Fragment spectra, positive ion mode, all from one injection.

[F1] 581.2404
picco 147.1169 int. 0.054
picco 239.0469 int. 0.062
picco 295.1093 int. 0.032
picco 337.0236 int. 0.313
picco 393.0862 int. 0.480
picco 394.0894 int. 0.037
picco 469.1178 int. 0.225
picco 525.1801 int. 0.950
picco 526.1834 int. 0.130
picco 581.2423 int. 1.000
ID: Small ions: 147.1169 C11H15+. Elutes at 18.6 min.

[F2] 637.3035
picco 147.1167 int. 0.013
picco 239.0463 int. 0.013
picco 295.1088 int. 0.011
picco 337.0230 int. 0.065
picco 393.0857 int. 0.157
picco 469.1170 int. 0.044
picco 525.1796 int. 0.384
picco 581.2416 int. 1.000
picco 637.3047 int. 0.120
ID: No annotation. Elutes at 19.2 min.

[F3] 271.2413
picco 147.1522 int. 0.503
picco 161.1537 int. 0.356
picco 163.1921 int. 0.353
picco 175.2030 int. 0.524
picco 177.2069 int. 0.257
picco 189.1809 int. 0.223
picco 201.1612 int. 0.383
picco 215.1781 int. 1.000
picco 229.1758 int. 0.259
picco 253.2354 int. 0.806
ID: No confident match or formula. Elutes at 19.3 min.

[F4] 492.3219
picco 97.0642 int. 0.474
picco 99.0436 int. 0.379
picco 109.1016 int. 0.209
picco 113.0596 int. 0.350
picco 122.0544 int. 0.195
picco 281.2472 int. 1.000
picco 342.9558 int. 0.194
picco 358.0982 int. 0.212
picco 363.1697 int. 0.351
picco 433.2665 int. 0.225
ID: Small ions: 113.0596 C6H9O2+, 109.1016 C8H13+. Elutes at 19.3 min.

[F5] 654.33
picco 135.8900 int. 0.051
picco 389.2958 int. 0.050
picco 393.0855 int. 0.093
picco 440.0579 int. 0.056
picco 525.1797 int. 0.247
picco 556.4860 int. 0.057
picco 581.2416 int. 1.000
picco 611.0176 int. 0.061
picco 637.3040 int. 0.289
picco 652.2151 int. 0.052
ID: Unassigned. Elutes at 19.5 min.

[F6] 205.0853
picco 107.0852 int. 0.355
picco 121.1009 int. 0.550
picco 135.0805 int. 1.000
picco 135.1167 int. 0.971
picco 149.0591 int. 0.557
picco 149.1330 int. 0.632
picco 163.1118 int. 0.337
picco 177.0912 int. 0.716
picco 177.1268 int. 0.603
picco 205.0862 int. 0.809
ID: Small ions: 135.0805 C9H11O+, 107.0852 C8H11+. Elutes at 19.5 min.

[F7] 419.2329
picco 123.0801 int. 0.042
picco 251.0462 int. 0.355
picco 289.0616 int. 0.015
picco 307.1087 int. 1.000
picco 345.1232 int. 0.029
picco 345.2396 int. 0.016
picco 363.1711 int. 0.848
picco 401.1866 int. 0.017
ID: Unknown. Elutes at 19.5 min.

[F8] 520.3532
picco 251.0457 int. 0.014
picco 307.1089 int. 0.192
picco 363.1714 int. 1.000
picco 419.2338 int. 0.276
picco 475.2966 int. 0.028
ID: Unknown. Elutes at 19.6 min.

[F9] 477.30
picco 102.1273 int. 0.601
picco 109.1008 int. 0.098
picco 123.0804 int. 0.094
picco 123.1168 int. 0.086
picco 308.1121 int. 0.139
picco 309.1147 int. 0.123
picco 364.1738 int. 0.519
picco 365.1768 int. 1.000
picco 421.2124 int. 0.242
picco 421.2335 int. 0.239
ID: Small ions: 123.1168 C9H15+, 123.0804 C8H11O+, 109.1008 C8H13+, 102.1273 C6H16N+. Elutes at 19.6 min.

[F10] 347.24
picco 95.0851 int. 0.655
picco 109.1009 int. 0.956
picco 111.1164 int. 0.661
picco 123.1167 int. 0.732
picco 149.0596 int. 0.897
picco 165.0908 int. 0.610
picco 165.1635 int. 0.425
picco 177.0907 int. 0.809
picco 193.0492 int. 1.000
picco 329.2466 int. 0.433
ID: Small ions: 165.1635 C12H21+, 123.1167 C9H15+, 111.1164 C8H15+, 109.1009 C8H13+, 95.0851 C7H11+. Elutes at 19.7 min.

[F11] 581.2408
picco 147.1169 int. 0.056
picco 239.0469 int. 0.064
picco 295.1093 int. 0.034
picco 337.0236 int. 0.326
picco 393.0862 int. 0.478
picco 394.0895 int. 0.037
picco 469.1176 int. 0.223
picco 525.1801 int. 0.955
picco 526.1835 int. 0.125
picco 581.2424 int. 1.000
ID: Small ions: 147.1169 C11H15+. Elutes at 19.7 min.

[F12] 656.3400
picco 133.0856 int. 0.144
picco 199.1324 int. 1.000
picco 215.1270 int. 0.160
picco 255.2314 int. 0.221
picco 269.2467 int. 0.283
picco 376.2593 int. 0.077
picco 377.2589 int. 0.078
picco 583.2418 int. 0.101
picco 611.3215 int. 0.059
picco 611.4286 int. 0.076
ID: Small ions: 133.0856 C6H13O3+. Elutes at 19.7 min.

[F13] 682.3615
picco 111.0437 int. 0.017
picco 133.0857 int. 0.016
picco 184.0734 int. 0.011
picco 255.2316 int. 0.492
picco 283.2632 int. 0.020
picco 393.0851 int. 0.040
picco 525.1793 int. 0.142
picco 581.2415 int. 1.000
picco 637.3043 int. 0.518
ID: Not annotated. Elutes at 19.8 min.

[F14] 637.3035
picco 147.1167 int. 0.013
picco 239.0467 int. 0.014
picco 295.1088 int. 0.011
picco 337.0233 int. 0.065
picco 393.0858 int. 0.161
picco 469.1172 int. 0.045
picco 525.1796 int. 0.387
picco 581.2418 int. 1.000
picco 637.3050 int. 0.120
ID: Not annotated. Elutes at 20.3 min.

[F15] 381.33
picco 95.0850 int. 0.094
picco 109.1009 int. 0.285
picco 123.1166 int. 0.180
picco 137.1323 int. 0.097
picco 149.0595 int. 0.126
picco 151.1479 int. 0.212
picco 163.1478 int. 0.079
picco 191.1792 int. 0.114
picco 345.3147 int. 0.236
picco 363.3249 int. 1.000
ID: Small ions: 163.1478 C12H19+, 151.1479 C11H19+, 137.1323 C10H17+, 123.1166 C9H15+, 109.1009 C8H13+, 95.0850 C7H11+. Elutes at 20.3 min.

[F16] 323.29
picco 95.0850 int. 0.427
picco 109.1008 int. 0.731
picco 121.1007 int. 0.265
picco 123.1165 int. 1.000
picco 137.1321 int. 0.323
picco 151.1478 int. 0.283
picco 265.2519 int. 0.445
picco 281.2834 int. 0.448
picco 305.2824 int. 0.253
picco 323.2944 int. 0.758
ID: Small ions: 123.1165 C9H15+, 121.1007 C9H13+, 109.1008 C8H13+, 95.0850 C7H11+. Elutes at 20.4 min.

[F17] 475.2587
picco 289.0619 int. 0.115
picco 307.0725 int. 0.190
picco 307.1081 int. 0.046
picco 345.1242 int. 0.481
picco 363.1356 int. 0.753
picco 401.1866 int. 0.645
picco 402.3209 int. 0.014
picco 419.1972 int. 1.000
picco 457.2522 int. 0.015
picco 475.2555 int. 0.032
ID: Not annotated. Elutes at 20.5 min.

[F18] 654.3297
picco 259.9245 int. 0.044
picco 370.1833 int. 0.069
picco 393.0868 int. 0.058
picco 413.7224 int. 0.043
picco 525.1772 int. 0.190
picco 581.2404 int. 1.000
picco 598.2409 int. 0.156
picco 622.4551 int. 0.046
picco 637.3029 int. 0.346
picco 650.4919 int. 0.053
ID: Not annotated. Elutes at 20.5 min.

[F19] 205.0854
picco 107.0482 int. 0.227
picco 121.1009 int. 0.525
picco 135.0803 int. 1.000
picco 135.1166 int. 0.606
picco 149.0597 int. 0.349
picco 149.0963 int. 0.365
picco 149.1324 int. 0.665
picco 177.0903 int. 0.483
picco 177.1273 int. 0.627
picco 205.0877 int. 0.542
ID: Small ions: 149.0963 C10H13O+, 135.0803 C9H11O+. Elutes at 20.6 min.

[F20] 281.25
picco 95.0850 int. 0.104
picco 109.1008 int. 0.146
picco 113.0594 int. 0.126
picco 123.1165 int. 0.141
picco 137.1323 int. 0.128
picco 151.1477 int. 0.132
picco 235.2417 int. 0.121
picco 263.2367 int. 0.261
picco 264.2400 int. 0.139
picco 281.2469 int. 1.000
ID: Unassigned. Elutes at 20.6 min.

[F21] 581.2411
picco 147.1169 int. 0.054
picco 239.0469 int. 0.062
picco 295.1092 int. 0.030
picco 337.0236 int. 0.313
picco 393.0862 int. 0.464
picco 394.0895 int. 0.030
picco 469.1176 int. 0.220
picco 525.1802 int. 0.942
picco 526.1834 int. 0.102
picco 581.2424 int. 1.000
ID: Small ions: 147.1169 C11H15+. Elutes at 20.7 min.

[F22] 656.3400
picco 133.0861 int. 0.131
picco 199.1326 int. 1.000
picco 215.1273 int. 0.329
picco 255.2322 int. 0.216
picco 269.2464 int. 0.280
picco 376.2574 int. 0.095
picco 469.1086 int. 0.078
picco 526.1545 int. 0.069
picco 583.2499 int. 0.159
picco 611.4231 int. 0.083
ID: Small ions: 133.0861 C6H13O3+. Elutes at 20.8 min.

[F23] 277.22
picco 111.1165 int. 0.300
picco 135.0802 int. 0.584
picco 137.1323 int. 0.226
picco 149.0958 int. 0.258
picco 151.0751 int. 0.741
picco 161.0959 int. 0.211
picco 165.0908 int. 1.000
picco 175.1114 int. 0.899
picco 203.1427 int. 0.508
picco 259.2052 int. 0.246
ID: No confident match or formula. Elutes at 20.8 min.

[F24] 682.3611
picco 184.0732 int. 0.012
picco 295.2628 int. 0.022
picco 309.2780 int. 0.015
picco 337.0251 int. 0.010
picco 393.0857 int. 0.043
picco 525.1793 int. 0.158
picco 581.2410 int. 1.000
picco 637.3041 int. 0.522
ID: Unassigned. Elutes at 20.9 min.

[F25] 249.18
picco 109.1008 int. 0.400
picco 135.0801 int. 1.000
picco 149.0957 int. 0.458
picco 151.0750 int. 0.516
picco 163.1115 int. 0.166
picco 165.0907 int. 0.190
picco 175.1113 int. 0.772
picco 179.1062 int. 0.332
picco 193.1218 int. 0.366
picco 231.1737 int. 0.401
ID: No confident match or formula. Elutes at 21.2 min.

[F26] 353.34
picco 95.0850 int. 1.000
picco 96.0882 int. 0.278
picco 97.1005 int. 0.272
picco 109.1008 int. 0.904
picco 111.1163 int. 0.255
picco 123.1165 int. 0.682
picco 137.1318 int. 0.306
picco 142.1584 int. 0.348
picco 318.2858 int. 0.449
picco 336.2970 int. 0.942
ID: Small ions: 142.1584 C9H20N+, 137.1318 C10H17+, 123.1165 C9H15+, 111.1163 C8H15+, 109.1008 C8H13+, 97.1005 C7H13+, 95.0850 C7H11+. Elutes at 21.3 min.

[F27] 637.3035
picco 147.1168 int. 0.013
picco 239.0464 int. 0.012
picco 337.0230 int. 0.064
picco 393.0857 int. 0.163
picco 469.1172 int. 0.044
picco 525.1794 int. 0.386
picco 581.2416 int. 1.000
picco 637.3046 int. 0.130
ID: Not annotated. Elutes at 21.3 min.

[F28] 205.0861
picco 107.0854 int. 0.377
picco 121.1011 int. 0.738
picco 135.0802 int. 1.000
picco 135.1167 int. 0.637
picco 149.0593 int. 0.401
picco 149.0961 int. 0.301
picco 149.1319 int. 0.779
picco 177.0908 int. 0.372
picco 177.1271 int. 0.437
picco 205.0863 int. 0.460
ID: Small ions: 149.0961 C10H13O+, 135.0802 C9H11O+, 107.0854 C8H11+. Elutes at 21.6 min.

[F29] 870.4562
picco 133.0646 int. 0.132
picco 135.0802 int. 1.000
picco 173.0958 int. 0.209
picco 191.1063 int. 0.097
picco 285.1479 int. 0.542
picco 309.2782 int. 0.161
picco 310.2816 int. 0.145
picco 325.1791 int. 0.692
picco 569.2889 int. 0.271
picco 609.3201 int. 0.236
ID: Small ions: 135.0802 C9H11O+. Elutes at 21.6 min.

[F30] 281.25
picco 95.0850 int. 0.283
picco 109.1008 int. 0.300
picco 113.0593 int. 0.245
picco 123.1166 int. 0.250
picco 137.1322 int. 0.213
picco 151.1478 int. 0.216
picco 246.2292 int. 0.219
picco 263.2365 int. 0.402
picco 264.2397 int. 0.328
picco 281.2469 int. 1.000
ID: Unknown. Elutes at 21.7 min.

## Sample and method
Species: Homo sapiens
MS platform: LTQ Orbitrap Velos
Time: 36 h
Extract: MPLEx chloroform phase (lipids)
Treatment: icMERS-CoV infection
Material: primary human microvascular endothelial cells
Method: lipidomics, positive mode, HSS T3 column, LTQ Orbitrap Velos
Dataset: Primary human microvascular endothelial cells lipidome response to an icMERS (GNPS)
